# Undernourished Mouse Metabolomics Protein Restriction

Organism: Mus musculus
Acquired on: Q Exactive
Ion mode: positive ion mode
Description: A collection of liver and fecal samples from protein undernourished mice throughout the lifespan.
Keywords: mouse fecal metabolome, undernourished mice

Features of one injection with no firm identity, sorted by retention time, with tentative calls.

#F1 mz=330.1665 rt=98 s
(70.0653 100) C4H8N+
(72.0809 29) C4H10N+
(88.0394 10) C3H6NO2+
(116.0708 35) C5H10NO2+
(118.0864 3)
(125.0710 7) C6H9N2O+
(185.0925 16) C8H13N2O3+ (loss of C6H11NO3)
(196.0611 5) C9H10NO4+ (loss of C5H14N2O2)
(213.0872 14) C9H13N2O4+ (loss of C5H11NO2)
(215.1394 17) C10H19N2O3+ (loss of C4H5NO3)
(225.1237 5) C11H17N2O3+ (loss of C3H7NO3)
(231.0980 4) C9H15N2O5+ (loss of C5H9NO)
(295.1294 3)
(330.1655 11) C14H24N3O6+ precursor
Interpretation: Tentatively Asp-Pro-Val, CC(C)C(NC(=O)C1CCCN1C(=O)C(N)CC(=O)O)C(=O)O or a related isomer (C14H23N3O6, [M+H]+). Class: Carboxylic acids and derivatives.
Possible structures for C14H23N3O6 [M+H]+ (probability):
Asp-Pro-Val, CC(C)C(NC(=O)C1CCCN1C(=O)C(N)CC(=O)O)C(=O)O 0.66
something else 0.34

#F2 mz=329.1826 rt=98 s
(70.0653 100) C4H8N+
(72.0809 65) C4H10N+
(87.0554 14) C3H7N2O+
(116.0708 33) C5H10NO2+
(127.0868 16) C6H11N2O+
(141.1028 18) C7H13N2O+ (loss of C7H12N2O4)
(169.0977 10) C8H13N2O2+ (loss of C6H12N2O3)
(186.1241 52) C8H16N3O2+ (loss of C6H9NO3)
(214.1190 31) C9H16N3O3+ (loss of C5H9NO2)
(215.1390 20) C10H19N2O3+ (loss of C4H6N2O2)
(225.1239 16) C11H17N2O3+ (loss of C3H8N2O2)
(295.1292 14)
(312.1553 10) C14H22N3O5+ (loss of NH3)
(329.1827 10) C14H25N4O5+ precursor
Interpretation: Tentatively Asn-Val-Pro, CC(C)C(NC(=O)C(N)CC(N)=O)C(=O)N1CCCC1C(=O)O or a related isomer (C14H24N4O5, [M+H]+). Class: Carboxylic acids and derivatives.
Possible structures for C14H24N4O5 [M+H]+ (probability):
Asn-Val-Pro, CC(C)C(NC(=O)C(N)CC(N)=O)C(=O)N1CCCC1C(=O)O 0.59
something else 0.41

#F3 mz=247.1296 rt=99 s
(55.0547 7) C4H7+ (loss of C6H12N2O5)
(56.0497 6) C3H6N+ (loss of C7H13NO5)
(70.0653 7) C4H8N+ (loss of C6H11NO5)
(72.0809 100) C4H10N+ (loss of C6H9NO5)
(84.0446 64) C4H6NO+ (loss of C6H13NO4)
(86.0966 16) C5H12N+ (loss of C5H7NO5)
(118.0865 56) C5H12NO2+ (loss of C5H7NO3)
(130.0500 9) C5H8NO3+ (loss of C5H11NO2)
(143.1183 4) C7H15N2O+ (loss of C3H4O4)
(144.1217 5)
(156.1019 5) C8H14NO2+ (loss of C2H5NO3)
(184.0973 16) C9H14NO3+ (loss of CH5NO2)
(230.1026 11) C10H16NO5+ (loss of NH3)
(247.1299 24) C10H19N2O5+ precursor
Interpretation: Tentatively gamma-glutamylvaline, CC(C)C(NC(=O)CCC(N)C(=O)O)C(=O)O (C10H18N2O5, [M+H]+).
Possible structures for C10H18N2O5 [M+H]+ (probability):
gamma-glutamylvaline, CC(C)C(NC(=O)CCC(N)C(=O)O)C(=O)O 0.70
2-amino-5-[[(1S)-1-carboxybutyl]amino]-5-oxopentanoic acid, CCCC(NC(=O)CCC(N)C(=O)O)C(=O)O 0.04
something else 0.26

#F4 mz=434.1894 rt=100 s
(57.0702 11) C4H9+
(70.0652 18) C4H8N+
(71.0856 16) C5H11+
(72.0809 44) C4H10N+
(84.0807 7) C5H10N+
(112.0393 8) C5H6NO2+
(116.0707 34) C5H10NO2+
(120.0809 8) C8H10N+
(127.0869 23) C6H11N2O+
(149.0233 10) C8H5O3+
(169.0976 24) C8H13N2O2+
(201.0701 15)
(215.1394 21) C10H19N2O3+
(434.1892 100) C17H32N5O4S2+ precursor
Interpretation: Ion C17H32N5O4S2+, likely [M+H]+ of C17H31N5O4S2; structure open. This scan alone may not settle the call.

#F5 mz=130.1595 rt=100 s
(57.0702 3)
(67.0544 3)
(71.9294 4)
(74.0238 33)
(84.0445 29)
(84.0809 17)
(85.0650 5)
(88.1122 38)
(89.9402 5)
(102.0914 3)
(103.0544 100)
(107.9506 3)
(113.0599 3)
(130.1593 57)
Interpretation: Tentative composition C8H20N+. Some main peaks are unassigned, so the spectrum may be mixed.

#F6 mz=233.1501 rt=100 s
(56.0498 16) C3H6N+ (loss of C7H15NO4)
(57.0338 3)
(58.0654 4)
(69.0701 3)
(72.0809 2)
(74.0602 100) C3H8NO+ (loss of C7H13NO3)
(84.0446 3)
(86.0966 36) C5H12N+ (loss of C5H9NO4)
(101.0714 3)
(132.1021 26) C6H14NO2+ (loss of C4H7NO2)
(169.1340 3)
(187.1445 20) C9H19N2O2+ (loss of CH2O2)
(215.1395 6) C10H19N2O3+ (loss of H2O)
(233.1498 21) C10H21N2O4+ precursor
Interpretation: Ion C10H21N2O4+, likely [M+H]+ of C10H20N2O4; structure open. Class: Carboxylic acids and derivatives.
Possible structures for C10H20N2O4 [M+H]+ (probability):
Threonylleucine, CC(C)CC(NC(=O)C(N)C(C)O)C(=O)O 0.30
Thr-Ile, CCC(C)C(NC(=O)C(N)C(C)O)C(=O)O 0.10
something else 0.60

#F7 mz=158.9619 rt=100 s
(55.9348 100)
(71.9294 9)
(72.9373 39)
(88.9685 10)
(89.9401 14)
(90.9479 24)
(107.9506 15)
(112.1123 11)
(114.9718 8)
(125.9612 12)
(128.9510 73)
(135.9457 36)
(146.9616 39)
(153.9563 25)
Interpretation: Likely inorganic or metal-containing ion.

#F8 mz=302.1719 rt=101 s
(60.0447 15) C2H6NO+
(69.0702 2)
(70.0653 100) C4H8N+
(72.0809 13) C4H10N+
(84.0812 5) C5H10N+
(86.0966 10) C5H12N+
(102.0916 6) C5H12NO+
(116.0709 7) C5H10NO2+ (loss of C8H14N2O3)
(118.0863 4) C5H12NO2+ (loss of C8H12N2O3)
(137.0465 4)
(157.0974 22) C7H13N2O2+ (loss of C6H11NO3)
(185.0924 21) C8H13N2O3+ (loss of C5H11NO2)
(215.1391 27) C10H19N2O3+ (loss of C3H5NO2)
(302.1682 15) C13H24N3O5+ precursor
Interpretation: [M+H]+ of C13H23N3O5; probably Ser-Pro-Val, CC(C)C(NC(=O)C1CCCN1C(=O)C(N)CO)C(=O)O or a near isomer.
Possible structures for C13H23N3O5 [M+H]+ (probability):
Ser-Pro-Val, CC(C)C(NC(=O)C1CCCN1C(=O)C(N)CO)C(=O)O 0.73
something else 0.27

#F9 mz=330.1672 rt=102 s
(70.0653 100) C4H8N+
(72.0809 31) C4H10N+
(88.0394 9) C3H6NO2+
(116.0709 37) C5H10NO2+
(125.0713 7) C6H9N2O+
(185.0925 16) C8H13N2O3+ (loss of C6H11NO3)
(186.1239 3)
(213.0871 13) C9H13N2O4+ (loss of C5H11NO2)
(215.1031 4)
(215.1397 17) C10H19N2O3+ (loss of C4H5NO3)
(225.1241 3)
(231.0978 4) C9H15N2O5+ (loss of C5H9NO)
(295.1286 3)
(330.1660 13) C14H24N3O6+ precursor
Interpretation: Tentatively Asp-Pro-Val, CC(C)C(NC(=O)C1CCCN1C(=O)C(N)CC(=O)O)C(=O)O or a related isomer (C14H23N3O6, [M+H]+). Class: Carboxylic acids and derivatives.
Possible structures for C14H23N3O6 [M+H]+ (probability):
Asp-Pro-Val, CC(C)C(NC(=O)C1CCCN1C(=O)C(N)CC(=O)O)C(=O)O 0.66
something else 0.34

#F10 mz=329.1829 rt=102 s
(70.0653 100) C4H8N+
(72.0810 74) C4H10N+
(87.0556 13) C3H7N2O+
(116.0708 32) C5H10NO2+
(127.0869 15) C6H11N2O+
(141.1027 19) C7H13N2O+ (loss of C7H12N2O4)
(169.0976 13) C8H13N2O2+ (loss of C6H12N2O3)
(186.1241 60) C8H16N3O2+ (loss of C6H9NO3)
(214.1189 28) C9H16N3O3+ (loss of C5H9NO2)
(215.1394 20) C10H19N2O3+ (loss of C4H6N2O2)
(225.1237 16) C11H17N2O3+ (loss of C3H8N2O2)
(295.1297 19)
(312.1566 13) C14H22N3O5+ (loss of NH3)
(329.1832 11) C14H25N4O5+ precursor
Interpretation: Tentatively Asn-Val-Pro, CC(C)C(NC(=O)C(N)CC(N)=O)C(=O)N1CCCC1C(=O)O or a related isomer (C14H24N4O5, [M+H]+).
Possible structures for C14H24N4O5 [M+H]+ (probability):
Asn-Val-Pro, CC(C)C(NC(=O)C(N)CC(N)=O)C(=O)N1CCCC1C(=O)O 0.59
something else 0.41

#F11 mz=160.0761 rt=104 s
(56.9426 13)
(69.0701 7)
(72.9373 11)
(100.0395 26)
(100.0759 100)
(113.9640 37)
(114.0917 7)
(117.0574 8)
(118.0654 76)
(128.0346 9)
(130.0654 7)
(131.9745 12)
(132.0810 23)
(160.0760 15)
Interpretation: Composition C10H10NO+; not identified further.

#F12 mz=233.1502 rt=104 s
(56.0498 15) C3H6N+ (loss of C7H15NO4)
(57.0338 3)
(58.0655 4) C3H8N+ (loss of C7H13NO4)
(69.0701 2)
(74.0602 100) C3H8NO+ (loss of C7H13NO3)
(84.0445 3)
(86.0965 30) C5H12N+ (loss of C5H9NO4)
(101.0711 4) C4H9N2O+ (loss of C6H12O3)
(132.1021 23) C6H14NO2+ (loss of C4H7NO2)
(187.1445 20) C9H19N2O2+ (loss of CH2O2)
(215.1395 6) C10H19N2O3+ (loss of H2O)
(233.1500 20) C10H21N2O4+ precursor
Interpretation: Ion C10H21N2O4+, likely [M+H]+ of C10H20N2O4; structure open. Class: Carboxylic acids and derivatives.
Possible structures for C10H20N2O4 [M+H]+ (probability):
Threonylleucine, CC(C)CC(NC(=O)C(N)C(C)O)C(=O)O 0.30
Thr-Ile, CCC(C)C(NC(=O)C(N)C(C)O)C(=O)O 0.10
something else 0.60

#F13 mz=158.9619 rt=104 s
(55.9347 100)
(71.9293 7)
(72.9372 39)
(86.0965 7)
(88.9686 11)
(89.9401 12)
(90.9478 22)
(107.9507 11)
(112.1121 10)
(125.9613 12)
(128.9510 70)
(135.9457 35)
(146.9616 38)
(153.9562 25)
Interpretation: Likely inorganic or metal-containing ion.

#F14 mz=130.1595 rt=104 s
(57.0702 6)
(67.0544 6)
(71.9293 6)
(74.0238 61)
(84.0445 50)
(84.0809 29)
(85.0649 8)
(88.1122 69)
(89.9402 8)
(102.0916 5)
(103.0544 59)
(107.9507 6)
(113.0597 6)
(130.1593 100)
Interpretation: Tentative composition C8H20N+. Some main peaks are unassigned, so the spectrum may be mixed.

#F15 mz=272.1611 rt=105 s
(70.0653 100) C4H8N+
(72.0809 9) C4H10N+
(116.0707 10) C5H10NO2+ (loss of C7H12N2O2)
(127.0869 44) C6H11N2O+ (loss of C6H11NO3)
(155.0817 36) C7H11N2O2+ (loss of C5H11NO2)
(173.0927 9) C7H13N2O3+ (loss of C5H9NO)
(215.1396 11) C10H19N2O3+ (loss of C2H3NO)
(254.1497 2)
(272.1606 16) C12H22N3O4+ precursor
Interpretation: Tentatively Gly-Pro-Val, CC(C)C(NC(=O)C1CCCN1C(=O)CN)C(=O)O or a related isomer (C12H21N3O4, [M+H]+). Class: Polypeptides.
Possible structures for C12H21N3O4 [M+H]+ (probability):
Gly-Pro-Val, CC(C)C(NC(=O)C1CCCN1C(=O)CN)C(=O)O 0.68
something else 0.32

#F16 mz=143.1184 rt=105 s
(55.0546 6) C4H7+ (loss of C3H8N2O)
(69.0701 24) C5H9+ (loss of C2H6N2O)
(75.0554 18) C2H7N2O+ (loss of C5H8)
(79.0544 3)
(84.9598 3)
(86.0965 100) C5H12N+ (loss of C2H3NO)
(97.0286 7)
(97.0649 5) C6H9O+ (loss of CH6N2)
(97.1013 4)
(98.0602 4)
(100.1123 4) C6H14N+ (loss of HNCO)
(116.9722 3)
(125.0237 9)
(143.1176 6) C7H15N2O+ precursor
Interpretation: Ion C7H15N2O+, likely [M+H]+ of C7H14N2O; structure open. Class: Carboxylic acids and derivatives.

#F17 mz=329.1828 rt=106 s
(70.0653 100) C4H8N+
(72.0809 60) C4H10N+
(87.0555 12) C3H7N2O+
(116.0708 37) C5H10NO2+
(127.0868 19) C6H11N2O+
(141.1024 21) C7H13N2O+ (loss of C7H12N2O4)
(169.0977 14) C8H13N2O2+ (loss of C6H12N2O3)
(186.1242 57) C8H16N3O2+ (loss of C6H9NO3)
(214.1192 28) C9H16N3O3+ (loss of C5H9NO2)
(215.1397 23) C10H19N2O3+ (loss of C4H6N2O2)
(225.1239 19) C11H17N2O3+ (loss of C3H8N2O2)
(295.1295 20)
(312.1575 14)
(329.1811 14) C14H25N4O5+ precursor
Interpretation: Tentatively Asn-Val-Pro, CC(C)C(NC(=O)C(N)CC(N)=O)C(=O)N1CCCC1C(=O)O or a related isomer (C14H24N4O5, [M+H]+). Class: Carboxylic acids and derivatives.
Possible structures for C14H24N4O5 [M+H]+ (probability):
Asn-Val-Pro, CC(C)C(NC(=O)C(N)CC(N)=O)C(=O)N1CCCC1C(=O)O 0.59
something else 0.41

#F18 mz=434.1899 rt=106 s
(57.0702 10) C4H9+
(70.0653 16) C4H8N+
(71.0857 15) C5H11+
(72.0809 51) C4H10N+
(85.1012 12) C6H13+
(112.0395 10) C5H6NO2+
(112.1121 10) C7H14N+
(116.0708 35) C5H10NO2+
(127.0868 27) C6H11N2O+
(149.0237 12) C8H5O3+
(169.0971 24) C8H13N2O2+
(201.0698 17)
(215.1398 25) C10H19N2O3+
(434.1890 100) C17H32N5O4S2+ precursor
Interpretation: Tentative composition C17H32N5O4S2+. This scan alone may not settle the call.

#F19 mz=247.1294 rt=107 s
(69.0701 19) C5H9+ (loss of C5H10N2O5)
(72.0809 44) C4H10N+ (loss of C6H9NO5)
(84.0445 30) C4H6NO+ (loss of C6H13NO4)
(86.0965 100) C5H12N+ (loss of C5H7NO5)
(88.0394 45) C3H6NO2+ (loss of C7H13NO3)
(118.0864 33) C5H12NO2+ (loss of C5H7NO3)
(132.1021 39) C6H14NO2+ (loss of C4H5NO3)
(141.1024 19) C7H13N2O+ (loss of C3H6O4)
(156.1019 12) C8H14NO2+ (loss of C2H5NO3)
(166.0866 15) C9H12NO2+ (loss of CH7NO3)
(184.0970 12) C9H14NO3+ (loss of CH5NO2)
(201.1237 54) C9H17N2O3+ (loss of CH2O2)
(212.0923 16) C10H14NO4+ (loss of H2O + NH3)
(247.1290 28) C10H19N2O5+ precursor
Interpretation: Ion C10H19N2O5+, likely [M+H]+ of C10H18N2O5; structure open.
Possible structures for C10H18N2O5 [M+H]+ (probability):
Asp-Ile, CCC(C)C(NC(=O)C(N)CC(=O)O)C(=O)O 0.30
aspartylleucine, CC(C)CC(NC(=O)C(N)CC(=O)O)C(=O)O 0.18
something else 0.52

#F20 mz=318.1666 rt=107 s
(70.0653 7) C4H8N+
(72.0809 37) C4H10N+
(84.0446 15) C4H6NO+
(86.0965 100) C5H12N+
(102.0551 12) C4H8NO2+
(130.0504 6) C5H8NO3+ (loss of C8H16N2O3)
(143.1182 49) C7H15N2O+ (loss of C6H9NO5)
(148.0607 30) C5H10NO4+ (loss of C8H14N2O2)
(157.1335 9) C8H17N2O+ (loss of C5H7NO5)
(171.1131 19) C8H15N2O2+ (loss of C5H9NO4)
(173.0923 5) C7H13N2O3+ (loss of C6H11NO3)
(185.1652 12) C10H21N2O+ (loss of C3H3NO5)
(201.0871 8) C8H13N2O4+ (loss of C5H11NO2)
(213.1594 6) C11H21N2O2+ (loss of C2H3NO4)
Interpretation: Tentatively Leu-Gly-Glu, CC(C)CC(N)C(=O)NCC(=O)NC(CCC(=O)O)C(=O)O or a related isomer (C13H23N3O6, [M+H]+).

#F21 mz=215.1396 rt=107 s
(55.0546 8) C4H7+ (loss of C6H12N2O3)
(70.0653 29) C4H8N+ (loss of C6H11NO3)
(72.0809 79) C4H10N+ (loss of C6H9NO3)
(116.0708 100) C5H10NO2+ (loss of C5H9NO)
(215.1394 16) C10H19N2O3+ precursor
Interpretation: [M+H]+ of C10H18N2O3; probably Valylproline, CC(C)C(N)C(=O)N1CCCC1C(=O)O or a near isomer. Class: Carboxylic acids and derivatives.
Possible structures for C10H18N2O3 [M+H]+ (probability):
Valylproline, CC(C)C(N)C(=O)N1CCCC1C(=O)O 0.77
something else 0.23

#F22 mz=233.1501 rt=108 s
(56.0498 16) C3H6N+ (loss of C7H15NO4)
(57.0338 3)
(58.0655 4) C3H8N+ (loss of C7H13NO4)
(74.0601 100) C3H8NO+ (loss of C7H13NO3)
(84.0444 3)
(86.0965 32) C5H12N+ (loss of C5H9NO4)
(101.0711 3)
(132.1021 24) C6H14NO2+ (loss of C4H7NO2)
(187.1443 20) C9H19N2O2+ (loss of CH2O2)
(215.1396 7) C10H19N2O3+ (loss of H2O)
(233.1499 20) C10H21N2O4+ precursor
Interpretation: Ion C10H21N2O4+, likely [M+H]+ of C10H20N2O4; structure open. Class: Carboxylic acids and derivatives.
Possible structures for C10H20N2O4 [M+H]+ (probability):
Threonylleucine, CC(C)CC(NC(=O)C(N)C(C)O)C(=O)O 0.30
Thr-Ile, CCC(C)C(NC(=O)C(N)C(C)O)C(=O)O 0.10
something else 0.60

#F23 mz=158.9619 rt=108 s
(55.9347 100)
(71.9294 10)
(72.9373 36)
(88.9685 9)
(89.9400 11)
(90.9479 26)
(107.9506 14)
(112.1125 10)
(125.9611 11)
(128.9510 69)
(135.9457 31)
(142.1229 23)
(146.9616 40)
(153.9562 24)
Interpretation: Likely inorganic or metal-containing ion.

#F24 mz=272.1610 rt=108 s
(70.0653 100) C4H8N+
(72.0809 8) C4H10N+
(86.0965 3)
(116.0708 10) C5H10NO2+ (loss of C7H12N2O2)
(127.0869 43) C6H11N2O+ (loss of C6H11NO3)
(155.0817 32) C7H11N2O2+ (loss of C5H11NO2)
(173.0925 6) C7H13N2O3+ (loss of C5H9NO)
(215.1393 11) C10H19N2O3+ (loss of C2H3NO)
(226.1560 2)
(255.1347 2)
(272.1606 17) C12H22N3O4+ precursor
Interpretation: Tentatively Gly-Pro-Val, CC(C)C(NC(=O)C1CCCN1C(=O)CN)C(=O)O or a related isomer (C12H21N3O4, [M+H]+). Class: Polypeptides.
Possible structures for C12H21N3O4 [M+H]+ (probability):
Gly-Pro-Val, CC(C)C(NC(=O)C1CCCN1C(=O)CN)C(=O)O 0.68
something else 0.32

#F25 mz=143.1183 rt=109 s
(55.0546 6) C4H7+ (loss of C3H8N2O)
(69.0701 20) C5H9+ (loss of C2H6N2O)
(72.0810 3)
(75.0554 12) C2H7N2O+ (loss of C5H8)
(79.0541 3)
(84.9596 3)
(86.0965 100) C5H12N+ (loss of C2H3NO)
(97.0287 4)
(97.0649 4) C6H9O+ (loss of CH6N2)
(97.1013 3)
(98.0603 4)
(100.1122 3)
(125.0237 11)
(143.1180 5) C7H15N2O+ precursor
Interpretation: Ion C7H15N2O+, likely [M+H]+ of C7H14N2O; structure open. Class: Carboxylic acids and derivatives.

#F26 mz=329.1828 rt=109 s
(70.0653 100) C4H8N+
(72.0809 64) C4H10N+
(87.0555 12) C3H7N2O+
(116.0710 31) C5H10NO2+
(127.0870 18) C6H11N2O+
(141.1022 19) C7H13N2O+ (loss of C7H12N2O4)
(186.1241 59) C8H16N3O2+ (loss of C6H9NO3)
(214.1190 31) C9H16N3O3+ (loss of C5H9NO2)
(215.1393 21) C10H19N2O3+ (loss of C4H6N2O2)
(225.1235 17) C11H17N2O3+ (loss of C3H8N2O2)
(253.1177 12) C12H17N2O4+ (loss of C2H8N2O)
(295.1286 22)
(312.1561 15) C14H22N3O5+ (loss of NH3)
(329.1820 11) C14H25N4O5+ precursor
Interpretation: Tentatively Asn-Val-Pro, CC(C)C(NC(=O)C(N)CC(N)=O)C(=O)N1CCCC1C(=O)O or a related isomer (C14H24N4O5, [M+H]+). Class: Carboxylic acids and derivatives.
Possible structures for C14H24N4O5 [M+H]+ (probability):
Asn-Val-Pro, CC(C)C(NC(=O)C(N)CC(N)=O)C(=O)N1CCCC1C(=O)O 0.59
something else 0.41

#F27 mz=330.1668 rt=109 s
(70.0653 100) C4H8N+
(72.0809 23) C4H10N+
(88.0392 6) C3H6NO2+
(116.0708 15) C5H10NO2+
(125.0712 5) C6H9N2O+
(185.0923 17) C8H13N2O3+ (loss of C6H11NO3)
(186.1234 4)
(187.1274 4)
(196.0611 3)
(213.0873 12) C9H13N2O4+ (loss of C5H11NO2)
(215.1395 15) C10H19N2O3+ (loss of C4H5NO3)
(225.1234 4)
(295.1293 5) C14H19N2O5+ (loss of H2O + NH3)
(330.1652 11) C14H24N3O6+ precursor
Interpretation: Tentatively Asp-Pro-Val, CC(C)C(NC(=O)C1CCCN1C(=O)C(N)CC(=O)O)C(=O)O or a related isomer (C14H23N3O6, [M+H]+). Class: Carboxylic acids and derivatives.
Possible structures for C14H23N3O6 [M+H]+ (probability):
Asp-Pro-Val, CC(C)C(NC(=O)C1CCCN1C(=O)C(N)CC(=O)O)C(=O)O 0.67
something else 0.33

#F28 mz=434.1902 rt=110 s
(57.0702 8) C4H9+
(70.0652 15) C4H8N+
(71.0856 10) C5H11+
(72.0809 27) C4H10N+
(84.0811 8) C5H10N+
(85.1012 7) C6H13+
(112.0393 7) C5H6NO2+
(112.1123 8) C7H14N+
(116.0707 14) C5H10NO2+
(127.0869 23) C6H11N2O+
(169.0974 22) C8H13N2O2+
(201.0695 13)
(215.1392 13) C10H19N2O3+
(434.1888 100) C17H32N5O4S2+ precursor
Interpretation: Tentative composition C17H32N5O4S2+.

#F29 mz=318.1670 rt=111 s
(70.0653 6) C4H8N+
(72.0809 29) C4H10N+
(84.0446 12) C4H6NO+
(86.0965 100) C5H12N+
(102.0552 9) C4H8NO2+
(130.0503 8) C5H8NO3+ (loss of C8H16N2O3)
(143.1182 44) C7H15N2O+ (loss of C6H9NO5)
(148.0606 25) C5H10NO4+ (loss of C8H14N2O2)
(171.1131 15) C8H15N2O2+ (loss of C5H9NO4)
(185.1654 12) C10H21N2O+ (loss of C3H3NO5)
(201.0871 4)
(201.1237 4) C9H17N2O3+ (loss of C4H7NO3)
(213.1599 8) C11H21N2O2+ (loss of C2H3NO4)
(229.1182 4) C10H17N2O4+ (loss of C3H7NO2)
Interpretation: Tentatively Leu-Gly-Glu, CC(C)CC(N)C(=O)NCC(=O)NC(CCC(=O)O)C(=O)O or a related isomer (C13H23N3O6, [M+H]+).
